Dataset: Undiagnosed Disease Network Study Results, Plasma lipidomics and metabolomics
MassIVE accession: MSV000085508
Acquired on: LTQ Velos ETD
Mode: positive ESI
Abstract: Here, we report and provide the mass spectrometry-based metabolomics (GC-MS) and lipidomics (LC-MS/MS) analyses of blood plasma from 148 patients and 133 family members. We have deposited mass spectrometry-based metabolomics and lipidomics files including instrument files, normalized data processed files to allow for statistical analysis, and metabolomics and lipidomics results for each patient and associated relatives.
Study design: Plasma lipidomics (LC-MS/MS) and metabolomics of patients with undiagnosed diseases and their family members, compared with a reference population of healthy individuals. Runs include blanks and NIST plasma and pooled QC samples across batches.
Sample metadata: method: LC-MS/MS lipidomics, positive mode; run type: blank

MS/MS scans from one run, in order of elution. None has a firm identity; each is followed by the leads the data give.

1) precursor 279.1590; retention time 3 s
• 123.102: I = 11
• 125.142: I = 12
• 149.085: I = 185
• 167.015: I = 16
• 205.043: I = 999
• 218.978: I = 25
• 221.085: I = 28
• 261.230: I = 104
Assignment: Composition C16H23O4+; not identified further. This scan alone may not settle the call. Some main peaks are unassigned, so the spectrum may be mixed.

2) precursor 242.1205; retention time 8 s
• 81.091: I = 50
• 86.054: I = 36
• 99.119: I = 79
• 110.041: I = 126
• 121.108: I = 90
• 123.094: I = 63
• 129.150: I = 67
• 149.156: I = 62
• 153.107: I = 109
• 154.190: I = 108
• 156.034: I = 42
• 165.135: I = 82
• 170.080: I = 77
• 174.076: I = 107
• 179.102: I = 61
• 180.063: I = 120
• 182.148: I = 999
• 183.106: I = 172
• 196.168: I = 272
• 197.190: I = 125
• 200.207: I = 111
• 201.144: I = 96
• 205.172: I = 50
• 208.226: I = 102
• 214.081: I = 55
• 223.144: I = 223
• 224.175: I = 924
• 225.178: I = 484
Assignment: Ion formula probably C12H20NO2S+. This scan alone may not settle the call. Some main peaks are unassigned, so the spectrum may be mixed.

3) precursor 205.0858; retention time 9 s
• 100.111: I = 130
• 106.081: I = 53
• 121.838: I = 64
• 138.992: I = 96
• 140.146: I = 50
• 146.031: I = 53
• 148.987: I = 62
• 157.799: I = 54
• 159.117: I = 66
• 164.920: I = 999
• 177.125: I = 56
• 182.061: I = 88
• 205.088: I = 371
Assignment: Reads as inorganic or metal-containing ion. This scan alone may not settle the call.

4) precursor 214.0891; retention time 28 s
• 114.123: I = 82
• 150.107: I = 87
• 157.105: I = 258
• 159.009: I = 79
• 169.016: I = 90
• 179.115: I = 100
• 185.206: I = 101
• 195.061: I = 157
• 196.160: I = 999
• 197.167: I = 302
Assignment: Ion formula probably C10H16NO2S+. This scan alone may not settle the call. Some main peaks are unassigned, so the spectrum may be mixed.

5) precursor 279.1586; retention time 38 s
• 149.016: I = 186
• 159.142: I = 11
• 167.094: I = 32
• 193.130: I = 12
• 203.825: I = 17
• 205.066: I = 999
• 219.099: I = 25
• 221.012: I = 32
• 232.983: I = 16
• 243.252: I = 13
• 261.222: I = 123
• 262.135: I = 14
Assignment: Ion formula probably C16H23O4+. This scan alone may not settle the call. Some main peaks are unassigned, so the spectrum may be mixed.

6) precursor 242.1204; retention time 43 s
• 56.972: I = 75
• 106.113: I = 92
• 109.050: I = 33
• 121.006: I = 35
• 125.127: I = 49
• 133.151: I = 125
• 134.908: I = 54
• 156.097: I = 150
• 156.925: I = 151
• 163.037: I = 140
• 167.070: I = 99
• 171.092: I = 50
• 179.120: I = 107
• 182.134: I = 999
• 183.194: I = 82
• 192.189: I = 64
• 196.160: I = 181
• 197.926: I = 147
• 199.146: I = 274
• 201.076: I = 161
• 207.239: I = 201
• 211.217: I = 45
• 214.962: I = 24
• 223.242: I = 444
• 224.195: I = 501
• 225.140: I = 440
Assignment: Ion formula probably C12H20NO2S+. This scan alone may not settle the call. Some main peaks are unassigned, so the spectrum may be mixed.

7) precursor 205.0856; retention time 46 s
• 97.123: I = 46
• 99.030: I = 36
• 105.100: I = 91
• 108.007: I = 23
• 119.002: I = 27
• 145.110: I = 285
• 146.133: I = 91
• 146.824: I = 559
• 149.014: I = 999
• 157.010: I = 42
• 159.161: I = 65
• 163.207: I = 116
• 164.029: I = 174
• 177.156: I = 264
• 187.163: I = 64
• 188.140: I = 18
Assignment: Ion formula probably C12H13O3+. This scan alone may not settle the call. Some main peaks are unassigned, so the spectrum may be mixed.

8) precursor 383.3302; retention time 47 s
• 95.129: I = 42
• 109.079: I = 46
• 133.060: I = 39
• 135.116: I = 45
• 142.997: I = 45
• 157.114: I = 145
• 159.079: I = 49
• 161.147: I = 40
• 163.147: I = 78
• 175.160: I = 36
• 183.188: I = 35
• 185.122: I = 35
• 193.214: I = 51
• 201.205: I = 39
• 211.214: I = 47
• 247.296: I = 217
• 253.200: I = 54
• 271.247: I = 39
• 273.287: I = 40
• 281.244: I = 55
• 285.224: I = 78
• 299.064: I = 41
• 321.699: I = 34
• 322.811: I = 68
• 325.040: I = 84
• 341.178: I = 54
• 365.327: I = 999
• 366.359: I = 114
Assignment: Ion formula probably C27H43O+.

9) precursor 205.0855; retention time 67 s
• 81.077: I = 67
• 109.134: I = 33
• 133.073: I = 18
• 135.083: I = 45
• 145.114: I = 229
• 146.934: I = 196
• 149.059: I = 999 (C9H9O2+ (loss of C3H4O))
• 159.094: I = 186
• 162.924: I = 71
• 163.950: I = 203
• 165.087: I = 34
• 187.101: I = 145
Assignment: Ion formula probably C12H13O3+.

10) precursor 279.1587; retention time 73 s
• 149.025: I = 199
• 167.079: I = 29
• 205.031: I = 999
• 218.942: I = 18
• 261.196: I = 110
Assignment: Composition C16H23O4+; not identified further. This scan alone may not settle the call. Some main peaks are unassigned, so the spectrum may be mixed.

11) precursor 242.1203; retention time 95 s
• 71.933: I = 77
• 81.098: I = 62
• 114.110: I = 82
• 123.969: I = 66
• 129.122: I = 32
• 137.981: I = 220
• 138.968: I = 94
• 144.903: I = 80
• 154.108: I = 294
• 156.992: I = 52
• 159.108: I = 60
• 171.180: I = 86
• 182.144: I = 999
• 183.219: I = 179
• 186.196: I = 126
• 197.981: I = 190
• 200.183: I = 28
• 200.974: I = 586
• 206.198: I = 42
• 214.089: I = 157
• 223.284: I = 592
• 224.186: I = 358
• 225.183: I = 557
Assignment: Ion formula probably C12H20NO2S+. This scan alone may not settle the call. Some main peaks are unassigned, so the spectrum may be mixed.

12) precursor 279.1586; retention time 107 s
• 121.101: I = 35
• 123.968: I = 26
• 127.115: I = 23
• 149.023: I = 999 (C8H5O3+)
• 153.083: I = 25
• 180.205: I = 23
• 218.200: I = 26
• 220.969: I = 59
• 239.920: I = 48
• 253.903: I = 24
• 261.217: I = 27
Assignment: Likely formula C16H22O4 ([M+H]+, ion C16H23O4+).
Ranked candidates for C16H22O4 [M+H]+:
  0.30 Dibutyl phthalate, CCCCOC(=O)c1ccccc1C(=O)OCCCC
  0.08 Diisobutyl phthalate, CC(C)COC(=O)c1ccccc1C(=O)OCC(C)C
  0.05 MEHP, CCCCC(CC)COC(=O)c1ccccc1C(=O)O
  0.05 Octyl hydrogen phthalate, CCCCCCCCOC(=O)c1ccccc1C(=O)O
  0.52 none of these

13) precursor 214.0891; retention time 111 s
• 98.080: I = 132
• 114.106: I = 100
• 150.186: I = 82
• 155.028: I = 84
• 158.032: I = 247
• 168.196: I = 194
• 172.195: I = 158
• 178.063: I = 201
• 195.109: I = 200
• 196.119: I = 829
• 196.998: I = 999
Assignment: Ion formula probably C10H16NO2S+. Some main peaks are unassigned, so the spectrum may be mixed.

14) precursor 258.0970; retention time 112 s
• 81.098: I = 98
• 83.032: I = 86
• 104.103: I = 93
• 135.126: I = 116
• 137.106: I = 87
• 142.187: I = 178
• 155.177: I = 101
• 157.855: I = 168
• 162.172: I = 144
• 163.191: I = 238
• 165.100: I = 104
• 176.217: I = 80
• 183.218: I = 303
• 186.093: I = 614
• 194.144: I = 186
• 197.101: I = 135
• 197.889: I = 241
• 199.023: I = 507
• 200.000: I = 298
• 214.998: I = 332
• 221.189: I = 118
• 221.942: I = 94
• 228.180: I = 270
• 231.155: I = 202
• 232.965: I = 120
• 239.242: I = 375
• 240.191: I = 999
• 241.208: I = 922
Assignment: Mass differences fit C3H9N to 199.023.

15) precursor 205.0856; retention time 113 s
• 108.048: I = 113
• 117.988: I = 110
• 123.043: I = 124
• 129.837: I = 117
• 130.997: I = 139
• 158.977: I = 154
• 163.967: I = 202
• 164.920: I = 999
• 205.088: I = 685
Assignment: Ion formula probably C12H13O3+. This scan alone may not settle the call.

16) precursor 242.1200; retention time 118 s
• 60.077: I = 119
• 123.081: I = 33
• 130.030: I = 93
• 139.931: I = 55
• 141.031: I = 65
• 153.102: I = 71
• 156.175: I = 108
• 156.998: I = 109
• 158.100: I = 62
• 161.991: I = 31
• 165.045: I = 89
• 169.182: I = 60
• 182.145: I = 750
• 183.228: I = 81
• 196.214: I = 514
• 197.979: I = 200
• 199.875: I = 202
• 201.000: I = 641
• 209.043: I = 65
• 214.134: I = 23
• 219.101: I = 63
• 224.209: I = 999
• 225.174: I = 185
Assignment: Ion formula probably C12H20NO2S+. This scan alone may not settle the call. Some main peaks are unassigned, so the spectrum may be mixed.

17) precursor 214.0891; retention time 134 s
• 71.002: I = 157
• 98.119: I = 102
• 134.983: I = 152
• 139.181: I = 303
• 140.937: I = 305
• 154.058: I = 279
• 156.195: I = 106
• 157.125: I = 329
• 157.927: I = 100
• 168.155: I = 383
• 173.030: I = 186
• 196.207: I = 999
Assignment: Ion formula probably C10H16NO2S+. This scan alone may not settle the call. Some main peaks are unassigned, so the spectrum may be mixed.

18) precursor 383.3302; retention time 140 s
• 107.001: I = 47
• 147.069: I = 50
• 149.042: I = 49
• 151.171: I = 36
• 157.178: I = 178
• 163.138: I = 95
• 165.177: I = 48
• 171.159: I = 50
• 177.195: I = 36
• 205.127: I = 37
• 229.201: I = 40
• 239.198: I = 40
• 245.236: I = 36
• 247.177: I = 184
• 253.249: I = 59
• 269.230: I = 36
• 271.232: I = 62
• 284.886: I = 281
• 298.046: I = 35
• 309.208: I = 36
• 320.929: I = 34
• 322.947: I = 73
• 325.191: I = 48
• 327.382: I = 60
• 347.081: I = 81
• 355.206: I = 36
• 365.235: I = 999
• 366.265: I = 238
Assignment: Ion formula probably C27H43O+. This scan alone may not settle the call. Some main peaks are unassigned, so the spectrum may be mixed.

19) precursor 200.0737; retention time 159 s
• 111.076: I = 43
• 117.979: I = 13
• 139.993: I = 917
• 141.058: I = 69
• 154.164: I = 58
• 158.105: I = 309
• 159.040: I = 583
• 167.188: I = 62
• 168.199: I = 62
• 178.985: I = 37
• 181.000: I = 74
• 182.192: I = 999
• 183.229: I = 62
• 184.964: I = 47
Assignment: Ion formula probably C9H14NO2S+. This scan alone may not settle the call. Some main peaks are unassigned, so the spectrum may be mixed.
